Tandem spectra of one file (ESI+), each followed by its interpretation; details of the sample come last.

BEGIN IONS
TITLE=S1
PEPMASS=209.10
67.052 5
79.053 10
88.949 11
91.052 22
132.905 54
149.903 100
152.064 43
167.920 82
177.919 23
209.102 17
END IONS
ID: Likely inorganic or metal-containing ion. A better scan would help confirm this. (p = 0.78). RT = 1072 s

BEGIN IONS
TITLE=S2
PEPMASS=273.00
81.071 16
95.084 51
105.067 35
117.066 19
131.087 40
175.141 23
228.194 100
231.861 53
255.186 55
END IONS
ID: Likely inorganic or metal-containing ion. A better scan would help confirm this. (p = 0.78). RT = 1072 s

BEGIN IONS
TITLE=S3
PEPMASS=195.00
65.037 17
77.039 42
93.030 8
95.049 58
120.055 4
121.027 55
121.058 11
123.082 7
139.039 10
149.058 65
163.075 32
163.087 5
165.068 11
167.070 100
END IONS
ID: Unassigned. RT = 1074 s

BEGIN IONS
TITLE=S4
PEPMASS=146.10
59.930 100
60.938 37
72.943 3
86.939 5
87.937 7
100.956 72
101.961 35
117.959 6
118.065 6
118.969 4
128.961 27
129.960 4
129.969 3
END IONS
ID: Likely inorganic or metal-containing ion. (p = 0.80). RT = 1076 s

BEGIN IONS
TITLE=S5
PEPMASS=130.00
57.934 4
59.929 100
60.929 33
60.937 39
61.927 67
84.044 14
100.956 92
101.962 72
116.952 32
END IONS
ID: Likely inorganic or metal-containing ion. (p = 0.80). RT = 1071 s

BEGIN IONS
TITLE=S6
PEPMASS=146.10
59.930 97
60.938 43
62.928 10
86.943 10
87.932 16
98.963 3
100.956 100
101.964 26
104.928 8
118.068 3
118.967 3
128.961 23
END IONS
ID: Likely inorganic or metal-containing ion. (p = 0.80). RT = 1073 s

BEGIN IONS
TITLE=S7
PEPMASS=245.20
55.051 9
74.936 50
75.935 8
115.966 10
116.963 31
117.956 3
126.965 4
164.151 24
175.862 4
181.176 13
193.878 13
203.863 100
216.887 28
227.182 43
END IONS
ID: Likely inorganic or metal-containing ion. A better scan would help confirm this. (p = 0.78). RT = 1072 s

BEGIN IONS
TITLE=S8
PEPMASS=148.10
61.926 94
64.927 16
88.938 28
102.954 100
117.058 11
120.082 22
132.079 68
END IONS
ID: Likely inorganic or metal-containing ion. A better scan would help confirm this. (p = 0.78). RT = 1073 s

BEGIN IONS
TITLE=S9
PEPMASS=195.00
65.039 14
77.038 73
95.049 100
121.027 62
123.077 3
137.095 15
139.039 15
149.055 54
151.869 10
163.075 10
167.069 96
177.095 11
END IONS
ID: Not annotated. RT = 1077 s

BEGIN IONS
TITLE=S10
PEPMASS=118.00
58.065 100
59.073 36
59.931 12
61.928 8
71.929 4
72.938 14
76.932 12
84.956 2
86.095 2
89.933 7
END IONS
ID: Likely inorganic or metal-containing ion. A better scan would help confirm this. (p = 0.78). RT = 1076 s

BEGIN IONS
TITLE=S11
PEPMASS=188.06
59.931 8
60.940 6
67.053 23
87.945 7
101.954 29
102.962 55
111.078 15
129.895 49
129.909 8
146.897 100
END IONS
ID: Likely inorganic or metal-containing ion. (p = 0.80). RT = 1073 s

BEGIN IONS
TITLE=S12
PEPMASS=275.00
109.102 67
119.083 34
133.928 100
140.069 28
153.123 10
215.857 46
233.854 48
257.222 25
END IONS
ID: Likely inorganic or metal-containing ion. A better scan would help confirm this. (p = 0.78). RT = 1075 s

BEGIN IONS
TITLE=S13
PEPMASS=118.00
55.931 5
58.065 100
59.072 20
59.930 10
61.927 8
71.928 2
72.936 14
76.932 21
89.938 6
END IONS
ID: Likely inorganic or metal-containing ion. A better scan would help confirm this. (p = 0.78). RT = 1071 s

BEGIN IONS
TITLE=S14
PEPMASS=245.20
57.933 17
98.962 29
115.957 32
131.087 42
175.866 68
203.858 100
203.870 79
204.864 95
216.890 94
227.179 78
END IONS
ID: Likely inorganic or metal-containing ion. (p = 0.80). RT = 1074 s

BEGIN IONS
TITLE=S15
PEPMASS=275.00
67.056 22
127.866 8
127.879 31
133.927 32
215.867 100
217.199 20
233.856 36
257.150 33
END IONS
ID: Likely inorganic or metal-containing ion. A better scan would help confirm this. (p = 0.78). RT = 1072 s

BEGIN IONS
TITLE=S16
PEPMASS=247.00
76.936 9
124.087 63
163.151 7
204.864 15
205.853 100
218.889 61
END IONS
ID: Likely inorganic or metal-containing ion. (p = 0.80). RT = 1075 s

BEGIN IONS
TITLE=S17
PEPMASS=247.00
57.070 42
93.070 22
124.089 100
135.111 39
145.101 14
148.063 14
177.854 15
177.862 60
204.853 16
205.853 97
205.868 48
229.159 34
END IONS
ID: Likely inorganic or metal-containing ion. A better scan would help confirm this. (p = 0.78). RT = 1072 s

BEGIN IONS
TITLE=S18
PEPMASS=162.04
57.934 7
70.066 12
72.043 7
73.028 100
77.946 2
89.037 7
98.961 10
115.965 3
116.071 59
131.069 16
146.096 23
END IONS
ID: Fragments with one fitting formula: 73.028 C3H5O2+. RT = 1075 s

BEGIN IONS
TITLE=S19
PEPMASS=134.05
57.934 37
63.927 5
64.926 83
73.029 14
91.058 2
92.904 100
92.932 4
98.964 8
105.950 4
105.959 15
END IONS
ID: Likely inorganic or metal-containing ion. (p = 0.80). RT = 1076 s

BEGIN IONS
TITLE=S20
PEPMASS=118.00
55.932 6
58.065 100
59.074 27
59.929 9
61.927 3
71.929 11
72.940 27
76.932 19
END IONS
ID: Likely inorganic or metal-containing ion. A better scan would help confirm this. (p = 0.78). RT = 1074 s

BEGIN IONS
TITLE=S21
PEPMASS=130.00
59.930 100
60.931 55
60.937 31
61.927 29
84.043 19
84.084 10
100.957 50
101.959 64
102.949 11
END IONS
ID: Likely inorganic or metal-containing ion. (p = 0.80). RT = 1074 s

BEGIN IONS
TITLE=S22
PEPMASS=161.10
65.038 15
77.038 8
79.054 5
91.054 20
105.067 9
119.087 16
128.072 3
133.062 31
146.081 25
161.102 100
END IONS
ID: Not annotated. RT = 1076 s

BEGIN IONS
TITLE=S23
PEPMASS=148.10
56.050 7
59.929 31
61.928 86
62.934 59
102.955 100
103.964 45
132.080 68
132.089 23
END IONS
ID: Likely inorganic or metal-containing ion. (p = 0.80). RT = 1076 s

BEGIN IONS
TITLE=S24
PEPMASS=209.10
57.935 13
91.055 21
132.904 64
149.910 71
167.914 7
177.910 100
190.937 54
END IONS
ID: Likely inorganic or metal-containing ion. (p = 0.80). RT = 1074 s

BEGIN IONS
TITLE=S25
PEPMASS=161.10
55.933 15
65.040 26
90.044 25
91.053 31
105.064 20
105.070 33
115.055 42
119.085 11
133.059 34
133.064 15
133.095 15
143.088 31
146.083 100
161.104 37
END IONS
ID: Unknown. RT = 1071 s

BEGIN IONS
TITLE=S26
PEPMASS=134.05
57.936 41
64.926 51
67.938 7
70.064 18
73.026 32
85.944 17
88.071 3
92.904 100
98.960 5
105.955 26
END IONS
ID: Likely inorganic or metal-containing ion. (p = 0.80). RT = 1073 s

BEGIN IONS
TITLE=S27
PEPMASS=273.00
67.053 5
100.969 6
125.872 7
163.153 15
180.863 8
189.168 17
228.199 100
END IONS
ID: Likely inorganic or metal-containing ion. A better scan would help confirm this. (p = 0.78). RT = 1075 s

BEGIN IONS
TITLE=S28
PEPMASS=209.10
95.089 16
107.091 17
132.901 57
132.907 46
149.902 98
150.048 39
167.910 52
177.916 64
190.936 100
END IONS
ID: Likely inorganic or metal-containing ion. A better scan would help confirm this. (p = 0.78). RT = 1077 s

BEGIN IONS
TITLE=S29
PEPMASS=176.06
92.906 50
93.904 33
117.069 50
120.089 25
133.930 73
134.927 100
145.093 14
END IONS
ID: Likely inorganic or metal-containing ion. A better scan would help confirm this. (p = 0.78). RT = 1075 s

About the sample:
Source: Mus musculus
MS platform: ABI Sciex 5600 TripleTOF
Preparation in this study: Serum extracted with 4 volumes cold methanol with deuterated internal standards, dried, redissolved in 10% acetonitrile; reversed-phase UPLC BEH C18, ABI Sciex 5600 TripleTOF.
Material: serum
Treatment: none (chow diet)
Genotype: Ahr heterozygous (Ahr+/-)
Run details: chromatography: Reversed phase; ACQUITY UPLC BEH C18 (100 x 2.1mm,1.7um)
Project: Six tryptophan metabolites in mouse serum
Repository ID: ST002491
